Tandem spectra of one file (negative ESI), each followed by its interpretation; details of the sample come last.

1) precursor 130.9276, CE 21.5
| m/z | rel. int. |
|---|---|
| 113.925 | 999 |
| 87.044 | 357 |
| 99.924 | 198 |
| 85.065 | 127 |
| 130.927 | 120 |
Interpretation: Reads as inorganic or metal-containing ion. The spectrum may be mixed. RT 16.1 min.

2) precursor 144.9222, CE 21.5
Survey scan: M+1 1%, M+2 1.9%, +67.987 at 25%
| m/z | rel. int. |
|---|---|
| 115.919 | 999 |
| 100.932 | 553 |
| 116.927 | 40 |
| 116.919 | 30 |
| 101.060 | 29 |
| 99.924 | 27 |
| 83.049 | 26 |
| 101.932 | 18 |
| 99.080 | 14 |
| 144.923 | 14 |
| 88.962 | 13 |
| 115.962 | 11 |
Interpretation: Reads as inorganic or metal-containing ion. RT 16.1 min.

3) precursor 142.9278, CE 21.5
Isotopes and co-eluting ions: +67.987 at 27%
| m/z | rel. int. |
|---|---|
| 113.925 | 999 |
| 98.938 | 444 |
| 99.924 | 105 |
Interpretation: Reads as inorganic or metal-containing ion. RT 16.2 min.

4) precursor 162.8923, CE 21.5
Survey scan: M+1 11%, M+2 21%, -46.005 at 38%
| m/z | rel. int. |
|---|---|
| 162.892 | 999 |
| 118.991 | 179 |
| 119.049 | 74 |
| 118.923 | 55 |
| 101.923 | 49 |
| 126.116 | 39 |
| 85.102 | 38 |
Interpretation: Reads as inorganic or metal-containing ion. A better scan would help confirm this. RT 16.2 min.

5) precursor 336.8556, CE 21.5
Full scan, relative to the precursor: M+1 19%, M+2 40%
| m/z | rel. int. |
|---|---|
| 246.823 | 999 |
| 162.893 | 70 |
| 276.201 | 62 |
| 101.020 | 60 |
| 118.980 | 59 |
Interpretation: Reads as inorganic or metal-containing ion. RT 16.2 min.

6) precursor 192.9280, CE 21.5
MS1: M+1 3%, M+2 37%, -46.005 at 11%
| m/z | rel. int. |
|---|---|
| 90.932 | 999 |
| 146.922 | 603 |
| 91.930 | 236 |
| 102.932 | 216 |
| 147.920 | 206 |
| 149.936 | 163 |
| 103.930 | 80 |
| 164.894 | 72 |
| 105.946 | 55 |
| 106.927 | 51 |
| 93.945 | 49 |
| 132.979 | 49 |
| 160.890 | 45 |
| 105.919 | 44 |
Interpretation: Reads as inorganic or metal-containing ion. RT 16.2 min.

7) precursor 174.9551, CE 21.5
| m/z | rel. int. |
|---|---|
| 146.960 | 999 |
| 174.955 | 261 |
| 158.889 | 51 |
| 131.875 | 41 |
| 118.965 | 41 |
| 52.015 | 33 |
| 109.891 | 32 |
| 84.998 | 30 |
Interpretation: Reads as inorganic or metal-containing ion. RT 16.2 min.

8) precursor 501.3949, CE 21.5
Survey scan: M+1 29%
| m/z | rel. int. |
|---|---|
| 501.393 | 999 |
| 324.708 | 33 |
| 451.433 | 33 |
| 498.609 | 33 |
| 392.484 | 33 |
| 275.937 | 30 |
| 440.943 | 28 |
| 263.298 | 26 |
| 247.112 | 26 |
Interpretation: Best ion formula, uncertain: C32H53O4-. RT 16.2 min.

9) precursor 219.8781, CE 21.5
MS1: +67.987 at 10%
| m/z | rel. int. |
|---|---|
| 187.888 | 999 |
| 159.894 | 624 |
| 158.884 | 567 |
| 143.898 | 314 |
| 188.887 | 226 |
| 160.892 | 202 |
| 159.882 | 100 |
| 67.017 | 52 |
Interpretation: Reads as inorganic or metal-containing ion. RT 16.2 min.

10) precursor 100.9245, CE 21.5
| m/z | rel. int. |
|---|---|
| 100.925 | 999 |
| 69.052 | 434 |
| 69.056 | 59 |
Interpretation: Reads as inorganic or metal-containing ion. A better scan would help confirm this. The spectrum may be mixed. RT 16.3 min.

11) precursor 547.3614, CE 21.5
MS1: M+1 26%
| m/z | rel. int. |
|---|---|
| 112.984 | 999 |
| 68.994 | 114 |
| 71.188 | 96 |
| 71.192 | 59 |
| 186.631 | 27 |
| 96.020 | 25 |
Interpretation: Best ion formula, uncertain: C30H50F3O5-. This ion alone may not settle the call. RT 16.3 min.

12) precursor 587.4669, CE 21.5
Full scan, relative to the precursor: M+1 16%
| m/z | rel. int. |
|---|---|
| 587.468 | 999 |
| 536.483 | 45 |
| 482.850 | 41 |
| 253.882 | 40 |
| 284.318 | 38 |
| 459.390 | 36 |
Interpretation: Best ion formula, uncertain: C37H63O5-. A better scan would help confirm this. RT 16.3 min.

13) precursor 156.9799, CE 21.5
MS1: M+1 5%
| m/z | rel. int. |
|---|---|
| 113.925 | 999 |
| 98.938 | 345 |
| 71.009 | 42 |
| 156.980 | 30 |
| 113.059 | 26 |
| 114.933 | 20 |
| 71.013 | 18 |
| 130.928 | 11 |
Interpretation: Reads as inorganic or metal-containing ion. RT 16.3 min.

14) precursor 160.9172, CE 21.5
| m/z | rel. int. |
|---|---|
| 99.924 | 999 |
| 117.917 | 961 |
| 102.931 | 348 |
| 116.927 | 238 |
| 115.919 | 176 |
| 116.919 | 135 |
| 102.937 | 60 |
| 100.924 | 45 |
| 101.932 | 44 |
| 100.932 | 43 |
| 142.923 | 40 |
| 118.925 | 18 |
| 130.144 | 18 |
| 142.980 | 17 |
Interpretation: Reads as inorganic or metal-containing ion. The spectrum may be mixed. RT 16.3 min.

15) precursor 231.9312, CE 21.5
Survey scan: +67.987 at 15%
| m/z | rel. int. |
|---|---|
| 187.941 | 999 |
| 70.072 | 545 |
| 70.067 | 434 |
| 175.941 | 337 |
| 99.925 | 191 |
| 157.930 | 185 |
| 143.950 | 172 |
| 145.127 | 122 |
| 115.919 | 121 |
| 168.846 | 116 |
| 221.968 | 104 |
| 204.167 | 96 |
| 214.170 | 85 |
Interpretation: Reads as inorganic or metal-containing ion. RT 16.3 min.

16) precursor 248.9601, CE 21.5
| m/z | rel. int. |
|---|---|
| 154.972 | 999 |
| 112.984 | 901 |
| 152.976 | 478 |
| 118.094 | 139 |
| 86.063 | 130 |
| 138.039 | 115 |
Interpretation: Reads as inorganic or metal-containing ion. RT 16.3 min.

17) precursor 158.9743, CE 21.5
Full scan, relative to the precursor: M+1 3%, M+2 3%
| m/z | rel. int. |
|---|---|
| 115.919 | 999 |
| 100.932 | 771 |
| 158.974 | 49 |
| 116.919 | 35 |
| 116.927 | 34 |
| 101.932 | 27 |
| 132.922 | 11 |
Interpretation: Reads as inorganic or metal-containing ion. RT 16.3 min.

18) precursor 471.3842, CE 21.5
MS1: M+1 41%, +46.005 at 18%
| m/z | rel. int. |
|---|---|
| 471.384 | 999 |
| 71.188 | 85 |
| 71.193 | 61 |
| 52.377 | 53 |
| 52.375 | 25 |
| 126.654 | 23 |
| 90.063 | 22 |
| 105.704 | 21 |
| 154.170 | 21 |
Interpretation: Best ion formula, uncertain: C31H51O3-. A better scan would help confirm this. RT 16.3 min.

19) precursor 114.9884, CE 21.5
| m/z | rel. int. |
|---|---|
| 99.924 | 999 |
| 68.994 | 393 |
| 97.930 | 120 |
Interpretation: Reads as inorganic or metal-containing ion. A better scan would help confirm this. The spectrum may be mixed. RT 16.3 min.

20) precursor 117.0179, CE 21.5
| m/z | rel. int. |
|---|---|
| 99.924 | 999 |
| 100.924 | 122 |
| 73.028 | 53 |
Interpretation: Reads as inorganic or metal-containing ion. A better scan would help confirm this. The spectrum may be mixed. RT 16.3 min.

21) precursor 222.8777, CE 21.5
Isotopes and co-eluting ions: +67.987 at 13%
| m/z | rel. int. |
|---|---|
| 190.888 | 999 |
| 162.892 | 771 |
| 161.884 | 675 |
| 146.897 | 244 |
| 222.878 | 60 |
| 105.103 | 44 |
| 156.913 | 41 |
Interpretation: Reads as inorganic or metal-containing ion. RT 16.3 min.

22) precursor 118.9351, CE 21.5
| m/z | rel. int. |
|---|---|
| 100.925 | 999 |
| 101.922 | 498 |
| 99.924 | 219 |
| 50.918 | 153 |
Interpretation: Reads as inorganic or metal-containing ion. A better scan would help confirm this. The spectrum may be mixed. RT 16.3 min.

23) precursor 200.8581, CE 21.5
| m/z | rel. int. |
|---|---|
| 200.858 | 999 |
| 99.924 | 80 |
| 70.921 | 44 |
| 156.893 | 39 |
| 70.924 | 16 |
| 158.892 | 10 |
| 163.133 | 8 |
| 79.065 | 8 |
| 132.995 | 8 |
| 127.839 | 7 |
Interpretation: Reads as inorganic or metal-containing ion. RT 16.3 min.

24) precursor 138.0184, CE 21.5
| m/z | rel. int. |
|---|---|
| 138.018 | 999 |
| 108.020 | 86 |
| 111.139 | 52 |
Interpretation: Reads as inorganic or metal-containing ion. A better scan would help confirm this. RT 16.4 min.

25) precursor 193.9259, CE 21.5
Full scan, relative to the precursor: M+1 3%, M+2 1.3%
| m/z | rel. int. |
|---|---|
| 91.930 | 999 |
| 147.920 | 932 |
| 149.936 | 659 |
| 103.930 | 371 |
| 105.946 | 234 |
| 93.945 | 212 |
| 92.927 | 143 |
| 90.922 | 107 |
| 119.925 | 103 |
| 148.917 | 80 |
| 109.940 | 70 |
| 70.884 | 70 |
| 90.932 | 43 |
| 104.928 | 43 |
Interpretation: Reads as inorganic or metal-containing ion. RT 16.4 min.

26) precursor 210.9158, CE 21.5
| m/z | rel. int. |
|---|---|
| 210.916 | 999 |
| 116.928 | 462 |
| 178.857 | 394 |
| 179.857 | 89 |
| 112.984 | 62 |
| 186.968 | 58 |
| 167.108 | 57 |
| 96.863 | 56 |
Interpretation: Reads as inorganic or metal-containing ion. RT 16.4 min.

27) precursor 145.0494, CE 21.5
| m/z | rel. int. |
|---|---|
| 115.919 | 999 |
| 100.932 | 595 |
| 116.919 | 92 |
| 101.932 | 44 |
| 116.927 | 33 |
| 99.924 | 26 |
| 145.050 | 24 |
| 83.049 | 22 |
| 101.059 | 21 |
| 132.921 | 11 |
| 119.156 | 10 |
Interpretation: Reads as inorganic or metal-containing ion. The spectrum may be mixed. RT 16.4 min.

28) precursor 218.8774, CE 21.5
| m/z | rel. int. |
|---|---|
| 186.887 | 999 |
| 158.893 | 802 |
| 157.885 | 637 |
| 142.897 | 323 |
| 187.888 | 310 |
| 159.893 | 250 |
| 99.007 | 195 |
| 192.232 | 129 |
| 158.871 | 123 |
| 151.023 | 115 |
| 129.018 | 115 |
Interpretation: Reads as inorganic or metal-containing ion. RT 16.4 min.

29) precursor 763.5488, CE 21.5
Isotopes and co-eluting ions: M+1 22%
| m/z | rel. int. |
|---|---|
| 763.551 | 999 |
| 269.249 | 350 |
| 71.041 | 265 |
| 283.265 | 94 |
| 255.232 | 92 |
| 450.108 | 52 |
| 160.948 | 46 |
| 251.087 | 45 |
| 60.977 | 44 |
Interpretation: Best ion formula, uncertain: C41H80O10P-. RT 16.4 min.
Peaks: m/z 763.551 precursor; m/z 283.265 C18H35O2-; m/z 269.249 C17H33O2-; m/z 255.232 C16H31O2-

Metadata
Organism: Solanum lycopersicum
Instrument: Thermo Q Exactive Plus Orbitrap
Extract: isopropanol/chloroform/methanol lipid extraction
Strain: Moneymaker
Method: C30 reversed phase, negative mode
Material: roots
Treatment: hypoxia (48 h waterlogging)
Sample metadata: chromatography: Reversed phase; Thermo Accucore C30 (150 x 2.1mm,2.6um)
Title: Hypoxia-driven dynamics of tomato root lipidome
